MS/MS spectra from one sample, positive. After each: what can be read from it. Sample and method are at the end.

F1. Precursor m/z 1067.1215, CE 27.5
231.0289	43	C12H7O5+
259.0239	48	C13H7O6+
275.0185	16	C13H7O7+
276.0264	17	C13H8O7+•
277.0341	100	C13H9O7+
303.0135	45
519.0586	24
529.0399	20
535.0513	28
547.0532	25
Assignment: Likely formula C46H34O30 ([M+H]+, ion C46H35O30+). Likely class: Tannins.
Possible structures for C46H34O30 [M+H]+ (probability): 30% Grandinin, O=C1OCC2OC(=O)c3cc(O)c(O)c(O)c3-c3c(O)c(O)c(O)c4c3C(=O)OC(C2OC(=O)c2cc(O)c(O)c(O)c2-c2c1cc(O)c(O)c2O)C1OC(=O)c2c-4c(O)c(O)c(O)c2C1C1(O)OC(CO)C(O)C1O; 16% O=C1OCC2OC(=O)c3cc(O)c(O)c(O)c3-c3c(O)c(O)c(O)c4c3C(=O)OC(C2OC(=O)c2cc(O)c(O)c(O)c2-c2c1cc(O)c(O)c2O)C1OC(=O)c2c-4c(O)c(O)c(O)c2C1C1(O)OCC(O)C(O)C1O; 8% O=C1OCC2OC(=O)c3cc(O)c(O)c(O)c3-c3c(O)c(O)c(O)c4c3C(=O)OC(C2OC(=O)c2cc(O)c(O)c(O)c2-c2c1cc(O)c(O)c2O)C1OC(=O)c2c-4c(O)c(O)c(O)c2C1C(=O)C(O)C(O)C(O)CO; 46% other

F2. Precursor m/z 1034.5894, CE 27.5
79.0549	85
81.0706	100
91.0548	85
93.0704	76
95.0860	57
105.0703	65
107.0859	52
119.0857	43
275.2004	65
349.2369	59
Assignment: Low-mass fragments fit 119.0857 C9H11+, 107.0859 C8H11+, 105.0703 C8H9+, 95.0860 C7H11+, 93.0704 C7H9+, 91.0548 C7H7+.

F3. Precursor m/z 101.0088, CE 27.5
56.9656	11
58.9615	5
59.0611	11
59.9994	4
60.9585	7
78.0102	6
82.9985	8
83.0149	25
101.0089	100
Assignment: Mass differences fit H2O to 82.9985, C3H6 to 58.9615.

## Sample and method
Source given for the study: Syzygium hancei
MS platform: Q Exactive
Title: Reference metabolome of Syzygium hancei, several tissues, redundant spectra removed
